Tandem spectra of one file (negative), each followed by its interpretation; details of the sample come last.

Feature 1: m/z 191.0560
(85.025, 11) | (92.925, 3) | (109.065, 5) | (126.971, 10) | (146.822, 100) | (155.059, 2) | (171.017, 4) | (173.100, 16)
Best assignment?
Best ion formula, uncertain: C7H11O6-. Some main peaks are unassigned, so the spectrum may be mixed. The spectrum may be mixed. Eluted at 506 s. Collision energy 35.

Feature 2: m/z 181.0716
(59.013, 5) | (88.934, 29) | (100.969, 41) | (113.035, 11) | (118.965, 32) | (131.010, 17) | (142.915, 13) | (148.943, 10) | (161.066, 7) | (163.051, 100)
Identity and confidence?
Best ion formula, uncertain: C6H13O6-. A better scan would help confirm this. Some main peaks are unassigned, so the spectrum may be mixed. The spectrum may be mixed. Eluted at 513 s. Collision energy 35.

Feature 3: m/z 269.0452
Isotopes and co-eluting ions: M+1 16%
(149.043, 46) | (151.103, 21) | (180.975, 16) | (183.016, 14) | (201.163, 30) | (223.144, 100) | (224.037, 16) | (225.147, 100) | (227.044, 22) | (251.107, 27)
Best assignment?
Best ion formula, uncertain: C15H9O5-. A better scan would help confirm this. Some main peaks are unassigned, so the spectrum may be mixed. Eluted at 517 s. Collision energy 35.

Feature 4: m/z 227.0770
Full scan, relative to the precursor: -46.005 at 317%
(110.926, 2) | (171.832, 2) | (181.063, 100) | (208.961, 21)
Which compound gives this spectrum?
Best ion formula, uncertain: C7H15O8-. Another ion of the same compound would help confirm this. Some main peaks are unassigned, so the spectrum may be mixed. Eluted at 533 s. Collision energy 35.

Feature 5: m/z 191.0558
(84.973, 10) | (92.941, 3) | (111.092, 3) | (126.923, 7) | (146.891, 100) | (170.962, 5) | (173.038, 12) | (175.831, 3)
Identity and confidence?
Best ion formula, uncertain: C7H11O6-. Some main peaks are unassigned, so the spectrum may be mixed. Eluted at 537 s. Collision energy 35.

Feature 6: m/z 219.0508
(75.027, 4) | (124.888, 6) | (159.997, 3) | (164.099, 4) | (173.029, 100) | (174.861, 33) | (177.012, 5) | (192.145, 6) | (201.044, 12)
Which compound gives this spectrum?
Best ion formula, uncertain: C8H11O7-. Some main peaks are unassigned, so the spectrum may be mixed. The spectrum may be mixed. Eluted at 537 s. Collision energy 35.

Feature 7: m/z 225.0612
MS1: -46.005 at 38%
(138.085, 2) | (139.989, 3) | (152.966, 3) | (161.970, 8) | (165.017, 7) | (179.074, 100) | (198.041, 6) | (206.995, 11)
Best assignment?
Best ion formula, uncertain: C7H13O8-. A better scan would help confirm this. Some main peaks are unassigned, so the spectrum may be mixed. Eluted at 540 s. Collision energy 35.

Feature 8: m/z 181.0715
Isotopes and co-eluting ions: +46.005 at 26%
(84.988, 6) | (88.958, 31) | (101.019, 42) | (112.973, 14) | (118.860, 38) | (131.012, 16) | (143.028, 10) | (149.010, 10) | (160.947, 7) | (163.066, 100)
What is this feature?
Ion formula C6H13O6-; adduct and structure open. Some main peaks are unassigned, so the spectrum may be mixed. Eluted at 548 s. Collision energy 35.

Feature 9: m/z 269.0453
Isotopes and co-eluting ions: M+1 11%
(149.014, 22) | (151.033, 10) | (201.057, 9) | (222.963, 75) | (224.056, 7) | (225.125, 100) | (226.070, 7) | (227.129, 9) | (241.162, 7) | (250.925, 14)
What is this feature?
Best ion formula, uncertain: C15H9O5-. A better scan would help confirm this. Some main peaks are unassigned, so the spectrum may be mixed. Eluted at 548 s. Collision energy 35.

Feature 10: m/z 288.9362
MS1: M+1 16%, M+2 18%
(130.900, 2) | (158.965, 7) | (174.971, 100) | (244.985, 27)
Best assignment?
Reads as inorganic or metal-containing ion. Eluted at 553 s. Collision energy 35.

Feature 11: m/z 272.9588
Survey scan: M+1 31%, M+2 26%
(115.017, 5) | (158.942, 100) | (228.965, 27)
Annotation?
Reads as inorganic or metal-containing ion. A better scan would help confirm this. Eluted at 553 s. Collision energy 35.

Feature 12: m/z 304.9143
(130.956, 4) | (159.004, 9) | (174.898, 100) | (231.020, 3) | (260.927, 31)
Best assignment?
Reads as inorganic or metal-containing ion. Eluted at 554 s. Collision energy 35.

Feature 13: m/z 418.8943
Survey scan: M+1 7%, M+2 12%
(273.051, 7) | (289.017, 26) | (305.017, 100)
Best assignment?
Reads as inorganic or metal-containing ion. A better scan would help confirm this. Eluted at 557 s. Collision energy 35.

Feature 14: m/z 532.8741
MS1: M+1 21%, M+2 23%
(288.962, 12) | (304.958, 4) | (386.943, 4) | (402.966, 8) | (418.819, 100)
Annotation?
Reads as inorganic or metal-containing ion. Eluted at 558 s. Collision energy 35.

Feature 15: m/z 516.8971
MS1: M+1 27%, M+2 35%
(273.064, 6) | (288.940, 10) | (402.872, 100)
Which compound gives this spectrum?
Reads as inorganic or metal-containing ion. A better scan would help confirm this. Eluted at 559 s. Collision energy 35.

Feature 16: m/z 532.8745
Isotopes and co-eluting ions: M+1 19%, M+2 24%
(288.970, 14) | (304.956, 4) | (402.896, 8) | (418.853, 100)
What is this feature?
Reads as inorganic or metal-containing ion. Eluted at 560 s. Collision energy 35.

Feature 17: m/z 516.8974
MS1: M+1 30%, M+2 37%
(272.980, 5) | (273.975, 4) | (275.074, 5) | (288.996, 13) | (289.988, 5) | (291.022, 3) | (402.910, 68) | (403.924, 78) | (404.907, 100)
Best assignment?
Reads as inorganic or metal-containing ion. A better scan would help confirm this. Eluted at 562 s. Collision energy 35.

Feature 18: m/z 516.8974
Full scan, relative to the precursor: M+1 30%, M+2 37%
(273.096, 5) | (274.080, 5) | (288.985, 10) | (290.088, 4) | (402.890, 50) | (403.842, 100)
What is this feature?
Reads as inorganic or metal-containing ion. Eluted at 563 s. Collision energy 35.

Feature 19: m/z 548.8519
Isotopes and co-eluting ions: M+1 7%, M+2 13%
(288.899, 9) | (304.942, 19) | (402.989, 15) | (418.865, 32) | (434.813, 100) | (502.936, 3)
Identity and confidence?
Reads as inorganic or metal-containing ion. Eluted at 563 s. Collision energy 35.

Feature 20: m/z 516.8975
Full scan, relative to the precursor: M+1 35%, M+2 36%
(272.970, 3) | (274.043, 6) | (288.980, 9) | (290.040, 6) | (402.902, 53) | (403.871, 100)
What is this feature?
Reads as inorganic or metal-containing ion. Eluted at 564 s. Collision energy 35.

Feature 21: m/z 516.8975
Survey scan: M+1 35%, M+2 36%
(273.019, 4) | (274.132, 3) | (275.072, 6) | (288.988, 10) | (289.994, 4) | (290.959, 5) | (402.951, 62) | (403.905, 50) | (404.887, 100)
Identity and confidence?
Reads as inorganic or metal-containing ion. Eluted at 564 s. Collision energy 35.

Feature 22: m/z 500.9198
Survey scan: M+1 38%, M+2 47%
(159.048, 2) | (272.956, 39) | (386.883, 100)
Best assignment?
Reads as inorganic or metal-containing ion. Eluted at 565 s. Collision energy 35.

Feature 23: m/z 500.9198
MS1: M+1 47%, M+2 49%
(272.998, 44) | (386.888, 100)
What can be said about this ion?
Reads as inorganic or metal-containing ion. Eluted at 566 s. Collision energy 35.

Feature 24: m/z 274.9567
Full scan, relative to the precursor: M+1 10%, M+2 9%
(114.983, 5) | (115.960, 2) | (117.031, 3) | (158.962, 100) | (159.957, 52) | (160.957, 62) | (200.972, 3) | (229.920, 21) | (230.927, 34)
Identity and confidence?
Reads as inorganic or metal-containing ion. Eluted at 567 s. Collision energy 35.

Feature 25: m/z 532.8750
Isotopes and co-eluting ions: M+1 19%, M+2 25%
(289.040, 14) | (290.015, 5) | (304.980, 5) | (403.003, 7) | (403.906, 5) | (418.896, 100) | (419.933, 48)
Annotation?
Reads as inorganic or metal-containing ion. A better scan would help confirm this. Eluted at 568 s. Collision energy 35.

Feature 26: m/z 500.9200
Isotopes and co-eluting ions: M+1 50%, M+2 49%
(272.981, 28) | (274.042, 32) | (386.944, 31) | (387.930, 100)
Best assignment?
Reads as inorganic or metal-containing ion. Eluted at 569 s. Collision energy 35.

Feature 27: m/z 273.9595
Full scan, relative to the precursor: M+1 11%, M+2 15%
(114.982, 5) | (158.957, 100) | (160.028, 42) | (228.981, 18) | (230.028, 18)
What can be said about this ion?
Reads as inorganic or metal-containing ion. A better scan would help confirm this. Eluted at 569 s. Collision energy 35.

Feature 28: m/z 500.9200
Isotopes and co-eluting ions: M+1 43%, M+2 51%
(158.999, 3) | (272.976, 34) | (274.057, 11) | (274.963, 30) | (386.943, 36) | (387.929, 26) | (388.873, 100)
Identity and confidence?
Reads as inorganic or metal-containing ion. Eluted at 571 s. Collision energy 35.

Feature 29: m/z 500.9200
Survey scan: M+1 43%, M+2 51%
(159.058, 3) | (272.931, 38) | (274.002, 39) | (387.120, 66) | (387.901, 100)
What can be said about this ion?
Reads as inorganic or metal-containing ion. A better scan would help confirm this. Eluted at 572 s. Collision energy 35.

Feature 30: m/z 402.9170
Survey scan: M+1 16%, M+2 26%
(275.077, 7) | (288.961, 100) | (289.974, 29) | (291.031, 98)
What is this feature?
Reads as inorganic or metal-containing ion. A better scan would help confirm this. Eluted at 572 s. Collision energy 35.

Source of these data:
Listed for the study as a whole: Petroselinum crispum, blank sample
Instrument: LTQ-FT (Thermo Fisher Scientific)
Sample: cultivar: Paramount; organism: Petroselinum crispum; treatment: greenhouse grown, 34S labeled; tissue: shoot
Project: LC-MS analysis of parsley
